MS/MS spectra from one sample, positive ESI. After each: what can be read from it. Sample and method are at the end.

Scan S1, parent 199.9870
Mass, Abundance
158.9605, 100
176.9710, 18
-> Best ion formula, uncertain: C3H8NO5P2+. RT = 17.7 min CE 40.
Assigned peaks: 158.9605 CH5O5P2+ (loss of C2H3N)

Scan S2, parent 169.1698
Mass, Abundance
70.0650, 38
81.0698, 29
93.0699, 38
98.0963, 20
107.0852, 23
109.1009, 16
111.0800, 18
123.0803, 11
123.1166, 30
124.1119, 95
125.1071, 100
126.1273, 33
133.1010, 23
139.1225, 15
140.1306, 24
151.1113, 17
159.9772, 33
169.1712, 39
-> Likely formula C10H20N2 ([M+H]+, ion C10H21N2+). The spectrum may be mixed. RT = 17.7 min CE 40.
Assigned peaks: 169.1712 C10H21N2+ (precursor); 139.1225 C8H15N2+ (loss of C2H6); 126.1273 C8H16N+ (loss of C2H5N); 125.1071 C7H13N2+ (loss of C3H8); 124.1119 C8H14N+ (loss of C2H7N); 123.1166 C9H15+ (loss of CH6N2); 109.1009 C8H13+ (loss of C2H8N2); 98.0963 C6H12N+ (loss of C4H9N); 81.0698 C6H9+ (loss of C4H12N2); 70.0650 C4H8N+ (loss of C6H13N)

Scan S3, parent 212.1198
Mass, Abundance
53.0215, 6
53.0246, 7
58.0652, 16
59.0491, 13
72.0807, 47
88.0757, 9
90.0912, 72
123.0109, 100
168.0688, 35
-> Small ions: 72.0807 C4H10N+, 58.0652 C3H8N+. No formula scored well. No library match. The spectrum may be mixed. RT = 17.7 min CE 40.

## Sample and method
MS platform: Thermo Q Exactive HF-X Orbitrap
Study design: Untargeted metabolomics of mouse cortex and hippocampus compares normal daily sleep, rebound sleep after gentle sleep deprivation, and sickness sleep after LPS injection. All samples were collected at the same time of day to remove circadian effects.
Run type: pooled QC
Method: data-dependent MS/MS, positive mode
Sample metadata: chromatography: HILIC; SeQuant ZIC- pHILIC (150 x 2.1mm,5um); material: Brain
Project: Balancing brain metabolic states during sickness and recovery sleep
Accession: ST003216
